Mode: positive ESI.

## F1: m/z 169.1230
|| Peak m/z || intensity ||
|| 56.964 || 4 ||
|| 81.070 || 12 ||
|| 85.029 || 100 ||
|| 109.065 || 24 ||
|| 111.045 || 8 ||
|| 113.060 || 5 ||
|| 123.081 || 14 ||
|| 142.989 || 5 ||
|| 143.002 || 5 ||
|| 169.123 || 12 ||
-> Best ion formula, uncertain: C10H17O2+. It comes off at 360 s.
Peak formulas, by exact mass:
- 169.123 C10H17O2+ precursor
- 123.081 C8H11O+ (loss of C2H6O)
- 113.060 C6H9O2+ (loss of C4H8)
- 111.045 C6H7O2+ (loss of C4H10)
- 109.065 C7H9O+ (loss of C3H8O)
- 85.029 C4H5O2+ (loss of C6H12)
- 81.070 C6H9+ (loss of C4H8O2)

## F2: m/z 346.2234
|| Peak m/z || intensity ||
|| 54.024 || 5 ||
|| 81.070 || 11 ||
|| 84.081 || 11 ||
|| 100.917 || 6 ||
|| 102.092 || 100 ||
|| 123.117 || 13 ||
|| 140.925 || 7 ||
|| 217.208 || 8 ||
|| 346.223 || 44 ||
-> Ion C17H32NO6+, likely [M+H]+ of C17H31NO6; structure open. A better scan would help confirm this. It comes off at 199 s.
Ranked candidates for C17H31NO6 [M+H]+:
- CC1(C)CC(OC(=O)CCC(=O)OCCO)CC(C)(C)N1CCO (in silico) 0.14
- CC1(C)CC(OCCOC(=O)CCC(=O)O)CC(C)(C)N1CCO (in silico) 0.05
- not listed 0.81
Peak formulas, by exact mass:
- 346.223 C17H32NO6+ precursor
- 123.117 C9H15+
- 102.092 C5H12NO+
- 84.081 C5H10N+
- 81.070 C6H9+

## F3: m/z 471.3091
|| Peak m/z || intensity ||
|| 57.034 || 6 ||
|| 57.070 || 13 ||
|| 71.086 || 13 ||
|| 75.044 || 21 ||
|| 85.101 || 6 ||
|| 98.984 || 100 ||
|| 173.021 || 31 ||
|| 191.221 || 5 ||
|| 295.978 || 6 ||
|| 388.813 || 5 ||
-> A weak lead: LPG O-16:0, C22H47O8P, [M+H]+. It comes off at 486 s.
Peak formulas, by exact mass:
- 173.021 C3H10O6P+
- 98.984 H4O4P+
- 85.101 C6H13+
- 75.044 C3H7O2+
- 71.086 C5H11+
- 57.070 C4H9+
- 57.034 C3H5O+

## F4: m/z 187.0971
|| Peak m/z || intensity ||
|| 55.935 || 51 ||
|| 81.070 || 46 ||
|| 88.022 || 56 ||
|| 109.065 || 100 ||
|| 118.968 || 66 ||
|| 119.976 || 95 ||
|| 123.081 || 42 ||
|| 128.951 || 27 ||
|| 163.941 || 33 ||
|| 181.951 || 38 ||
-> Ion C9H15O4+, likely [M+H]+ of C9H14O4; structure open. Some main peaks are unassigned, so the spectrum may be mixed. It comes off at 230 s.

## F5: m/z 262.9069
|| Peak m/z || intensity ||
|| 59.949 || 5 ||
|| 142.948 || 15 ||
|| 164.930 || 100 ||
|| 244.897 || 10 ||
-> Reads as inorganic or metal-containing ion. It comes off at 73 s.

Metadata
Instrument: Q Exactive
Study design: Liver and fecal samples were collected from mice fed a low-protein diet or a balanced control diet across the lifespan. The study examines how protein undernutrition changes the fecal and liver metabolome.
Run type: blank
Dataset: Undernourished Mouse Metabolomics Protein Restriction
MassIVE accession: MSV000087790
